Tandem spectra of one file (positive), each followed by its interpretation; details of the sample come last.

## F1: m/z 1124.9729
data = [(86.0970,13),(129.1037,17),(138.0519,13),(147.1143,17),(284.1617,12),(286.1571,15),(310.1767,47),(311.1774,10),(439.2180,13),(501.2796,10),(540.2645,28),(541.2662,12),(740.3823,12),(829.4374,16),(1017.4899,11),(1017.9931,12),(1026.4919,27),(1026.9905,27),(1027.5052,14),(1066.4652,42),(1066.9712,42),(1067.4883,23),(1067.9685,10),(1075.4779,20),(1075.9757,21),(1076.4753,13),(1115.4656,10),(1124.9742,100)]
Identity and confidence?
Losses from the precursor: H3PO4 to 1026.9905. Low-mass fragments fit 129.1037 C6H13N2O+, 86.0970 C5H12N+. It comes off at 198 s.

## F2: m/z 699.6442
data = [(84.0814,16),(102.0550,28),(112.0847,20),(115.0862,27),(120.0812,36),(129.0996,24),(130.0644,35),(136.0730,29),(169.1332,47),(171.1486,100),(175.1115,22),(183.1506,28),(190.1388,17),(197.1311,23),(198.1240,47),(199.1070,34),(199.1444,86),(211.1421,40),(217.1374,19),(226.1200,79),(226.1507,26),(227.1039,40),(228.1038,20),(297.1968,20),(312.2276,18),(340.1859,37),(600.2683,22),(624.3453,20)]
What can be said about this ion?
Low-mass fragments fit 120.0812 C8H10N+, 115.0862 C5H11N2O+, 102.0550 C4H8NO2+, 84.0814 C5H10N+. It comes off at 213 s.

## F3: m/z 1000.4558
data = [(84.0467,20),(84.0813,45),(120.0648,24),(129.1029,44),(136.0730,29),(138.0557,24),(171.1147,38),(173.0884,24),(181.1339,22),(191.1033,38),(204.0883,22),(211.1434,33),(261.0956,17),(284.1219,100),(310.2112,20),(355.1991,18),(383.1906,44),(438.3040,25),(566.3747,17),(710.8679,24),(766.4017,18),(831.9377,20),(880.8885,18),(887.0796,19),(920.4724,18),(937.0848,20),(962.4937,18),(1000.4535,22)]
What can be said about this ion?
Low-mass fragments fit 120.0648 C4H10NO3+, 84.0813 C5H10N+. It comes off at 193 s.

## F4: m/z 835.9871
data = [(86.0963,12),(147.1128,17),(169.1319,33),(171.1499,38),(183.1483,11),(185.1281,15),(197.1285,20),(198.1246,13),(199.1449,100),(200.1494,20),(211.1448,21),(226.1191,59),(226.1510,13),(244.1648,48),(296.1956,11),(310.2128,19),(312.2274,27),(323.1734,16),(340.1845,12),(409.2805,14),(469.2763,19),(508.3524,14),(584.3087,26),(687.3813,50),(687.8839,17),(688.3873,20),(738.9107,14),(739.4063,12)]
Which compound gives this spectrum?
Low-mass fragments fit 86.0963 C5H12N+. It comes off at 236 s.

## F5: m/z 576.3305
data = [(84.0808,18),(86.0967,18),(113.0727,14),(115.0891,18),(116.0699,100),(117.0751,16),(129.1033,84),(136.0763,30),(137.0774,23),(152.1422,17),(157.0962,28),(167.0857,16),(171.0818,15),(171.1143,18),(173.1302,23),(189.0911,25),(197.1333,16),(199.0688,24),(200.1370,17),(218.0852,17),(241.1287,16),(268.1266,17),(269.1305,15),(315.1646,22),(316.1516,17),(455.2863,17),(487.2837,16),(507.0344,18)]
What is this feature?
Low-mass fragments fit 116.0699 C5H10NO2+, 113.0727 C5H9N2O+, 86.0967 C5H12N+, 84.0808 C5H10N+. It comes off at 196 s.

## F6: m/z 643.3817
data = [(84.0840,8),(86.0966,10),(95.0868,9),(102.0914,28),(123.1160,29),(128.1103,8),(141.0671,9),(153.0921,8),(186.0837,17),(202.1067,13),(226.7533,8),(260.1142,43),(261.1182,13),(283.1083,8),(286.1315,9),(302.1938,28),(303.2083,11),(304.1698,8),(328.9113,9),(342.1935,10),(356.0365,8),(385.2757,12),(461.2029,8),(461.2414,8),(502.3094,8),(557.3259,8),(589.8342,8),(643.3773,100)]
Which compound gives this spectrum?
Low-mass fragments fit 95.0868 C7H11+, 86.0966 C5H12N+. It comes off at 168 s.

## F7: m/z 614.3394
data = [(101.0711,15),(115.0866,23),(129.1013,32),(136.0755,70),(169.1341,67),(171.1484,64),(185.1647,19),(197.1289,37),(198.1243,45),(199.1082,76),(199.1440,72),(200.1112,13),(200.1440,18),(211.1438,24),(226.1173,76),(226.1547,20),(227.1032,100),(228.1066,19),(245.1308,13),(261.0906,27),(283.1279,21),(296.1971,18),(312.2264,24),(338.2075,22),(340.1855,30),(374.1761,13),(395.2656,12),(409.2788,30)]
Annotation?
Low-mass fragments fit 115.0866 C5H11N2O+, 101.0711 C4H9N2O+. It comes off at 229 s.

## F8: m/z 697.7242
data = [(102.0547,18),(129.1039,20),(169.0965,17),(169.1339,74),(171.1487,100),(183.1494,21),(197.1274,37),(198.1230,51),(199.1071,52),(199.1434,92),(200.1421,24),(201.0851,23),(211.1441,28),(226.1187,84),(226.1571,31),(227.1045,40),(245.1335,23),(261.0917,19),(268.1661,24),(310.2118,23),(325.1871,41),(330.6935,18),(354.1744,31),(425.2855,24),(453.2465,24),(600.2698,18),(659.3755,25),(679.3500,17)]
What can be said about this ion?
Low-mass fragments fit 129.1039 C6H13N2O+, 102.0547 C4H8NO2+. It comes off at 224 s.

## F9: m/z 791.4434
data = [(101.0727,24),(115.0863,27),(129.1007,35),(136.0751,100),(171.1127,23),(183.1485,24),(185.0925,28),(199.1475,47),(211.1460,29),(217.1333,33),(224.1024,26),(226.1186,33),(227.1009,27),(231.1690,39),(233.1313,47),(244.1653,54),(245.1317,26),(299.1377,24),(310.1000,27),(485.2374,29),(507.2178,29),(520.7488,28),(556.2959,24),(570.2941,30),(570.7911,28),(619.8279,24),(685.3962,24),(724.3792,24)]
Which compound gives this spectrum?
Low-mass fragments fit 115.0863 C5H11N2O+, 101.0727 C4H9N2O+. It comes off at 232 s.

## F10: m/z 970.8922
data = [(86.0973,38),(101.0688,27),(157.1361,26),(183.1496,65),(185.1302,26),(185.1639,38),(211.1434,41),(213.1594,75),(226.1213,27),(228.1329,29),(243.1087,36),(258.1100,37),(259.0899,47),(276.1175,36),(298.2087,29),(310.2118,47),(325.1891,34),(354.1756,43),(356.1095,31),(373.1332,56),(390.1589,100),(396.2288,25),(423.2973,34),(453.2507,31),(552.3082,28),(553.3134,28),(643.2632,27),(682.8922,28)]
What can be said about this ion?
Low-mass fragments fit 86.0973 C5H12N+. It comes off at 255 s.

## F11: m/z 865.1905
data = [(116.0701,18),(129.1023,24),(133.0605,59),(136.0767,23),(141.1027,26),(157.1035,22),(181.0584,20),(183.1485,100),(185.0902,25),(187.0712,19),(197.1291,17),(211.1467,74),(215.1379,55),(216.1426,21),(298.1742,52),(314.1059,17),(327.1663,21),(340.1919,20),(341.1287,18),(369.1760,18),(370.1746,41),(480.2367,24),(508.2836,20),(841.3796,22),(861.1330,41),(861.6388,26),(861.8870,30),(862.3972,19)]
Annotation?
Low-mass fragments fit 116.0701 C5H10NO2+. It comes off at 213 s.

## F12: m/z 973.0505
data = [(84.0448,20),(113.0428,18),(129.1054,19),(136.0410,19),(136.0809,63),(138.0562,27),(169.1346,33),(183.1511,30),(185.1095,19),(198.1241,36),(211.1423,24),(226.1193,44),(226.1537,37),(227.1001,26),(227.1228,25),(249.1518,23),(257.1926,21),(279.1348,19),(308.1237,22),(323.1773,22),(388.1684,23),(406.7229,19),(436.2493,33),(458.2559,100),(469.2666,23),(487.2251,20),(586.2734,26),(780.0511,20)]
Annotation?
Low-mass fragments fit 84.0448 C4H6NO+. It comes off at 251 s.

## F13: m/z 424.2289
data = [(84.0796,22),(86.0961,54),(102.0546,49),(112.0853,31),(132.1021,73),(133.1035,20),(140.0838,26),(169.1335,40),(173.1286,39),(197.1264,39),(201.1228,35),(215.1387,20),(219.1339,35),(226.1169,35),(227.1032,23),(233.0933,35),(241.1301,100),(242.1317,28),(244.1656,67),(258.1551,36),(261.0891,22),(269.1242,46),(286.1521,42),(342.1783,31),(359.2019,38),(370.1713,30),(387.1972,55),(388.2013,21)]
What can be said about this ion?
Losses from the precursor: C6H12O6 to 244.1656. Low-mass fragments fit 102.0546 C4H8NO2+, 86.0961 C5H12N+, 84.0796 C5H10N+. It comes off at 175 s.

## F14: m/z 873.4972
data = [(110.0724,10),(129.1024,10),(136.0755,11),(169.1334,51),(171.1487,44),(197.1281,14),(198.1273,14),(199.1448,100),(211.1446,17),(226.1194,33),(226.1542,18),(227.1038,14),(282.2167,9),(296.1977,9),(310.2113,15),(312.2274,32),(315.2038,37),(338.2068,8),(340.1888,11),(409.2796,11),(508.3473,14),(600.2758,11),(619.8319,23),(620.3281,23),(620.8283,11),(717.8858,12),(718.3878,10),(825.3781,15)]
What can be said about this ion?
Unassigned. It comes off at 237 s.

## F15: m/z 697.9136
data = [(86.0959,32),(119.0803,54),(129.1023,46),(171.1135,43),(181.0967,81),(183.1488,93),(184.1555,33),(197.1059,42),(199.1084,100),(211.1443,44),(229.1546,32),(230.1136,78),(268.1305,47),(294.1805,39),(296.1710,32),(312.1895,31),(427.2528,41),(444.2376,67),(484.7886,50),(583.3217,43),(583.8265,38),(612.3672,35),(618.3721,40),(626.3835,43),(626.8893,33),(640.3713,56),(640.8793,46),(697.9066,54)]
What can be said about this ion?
Low-mass fragments fit 119.0803 C4H11N2O2+, 86.0959 C5H12N+. It comes off at 204 s.

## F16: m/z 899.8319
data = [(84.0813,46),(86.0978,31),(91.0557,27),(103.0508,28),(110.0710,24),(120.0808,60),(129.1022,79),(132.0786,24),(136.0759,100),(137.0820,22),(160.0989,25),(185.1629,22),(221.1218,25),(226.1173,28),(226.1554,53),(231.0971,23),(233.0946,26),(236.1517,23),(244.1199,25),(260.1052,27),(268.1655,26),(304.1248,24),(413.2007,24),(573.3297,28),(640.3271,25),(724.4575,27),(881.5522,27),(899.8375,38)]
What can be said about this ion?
Low-mass fragments fit 86.0978 C5H12N+, 84.0813 C5H10N+. It comes off at 249 s.

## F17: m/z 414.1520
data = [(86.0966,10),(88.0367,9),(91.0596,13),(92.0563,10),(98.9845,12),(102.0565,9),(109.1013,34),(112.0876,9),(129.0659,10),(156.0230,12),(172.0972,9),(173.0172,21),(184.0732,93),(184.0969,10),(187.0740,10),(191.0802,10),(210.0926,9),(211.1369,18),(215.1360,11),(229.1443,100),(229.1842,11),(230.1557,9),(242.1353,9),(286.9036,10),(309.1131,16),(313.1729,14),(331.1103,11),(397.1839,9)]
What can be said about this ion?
Low-mass fragments fit 102.0565 C4H8NO2+, 86.0966 C5H12N+. It comes off at 172 s.

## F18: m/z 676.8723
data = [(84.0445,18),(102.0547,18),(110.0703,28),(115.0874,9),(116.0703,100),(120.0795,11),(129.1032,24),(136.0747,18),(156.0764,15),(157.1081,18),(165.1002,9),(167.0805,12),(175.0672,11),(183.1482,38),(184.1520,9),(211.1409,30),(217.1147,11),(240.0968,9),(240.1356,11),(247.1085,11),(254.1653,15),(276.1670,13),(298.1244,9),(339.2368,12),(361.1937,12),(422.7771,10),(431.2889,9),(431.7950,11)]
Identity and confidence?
Low-mass fragments fit 116.0703 C5H10NO2+, 115.0874 C5H11N2O+, 102.0547 C4H8NO2+. It comes off at 194 s.

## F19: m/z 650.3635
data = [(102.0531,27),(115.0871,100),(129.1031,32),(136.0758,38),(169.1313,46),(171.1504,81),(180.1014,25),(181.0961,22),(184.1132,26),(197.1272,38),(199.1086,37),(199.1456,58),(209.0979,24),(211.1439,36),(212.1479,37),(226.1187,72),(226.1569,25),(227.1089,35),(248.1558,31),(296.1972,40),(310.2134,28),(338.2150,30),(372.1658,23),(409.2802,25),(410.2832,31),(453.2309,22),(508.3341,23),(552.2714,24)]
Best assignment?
Low-mass fragments fit 115.0871 C5H11N2O+. It comes off at 208 s.

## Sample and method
Species: Homo sapiens
Acquired on: maXis
Sample metadata: material: breast milk; method: RPLC positive mode, maXis impact HD
Study: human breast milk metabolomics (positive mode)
Tags: breast milk, prenatal, drugs
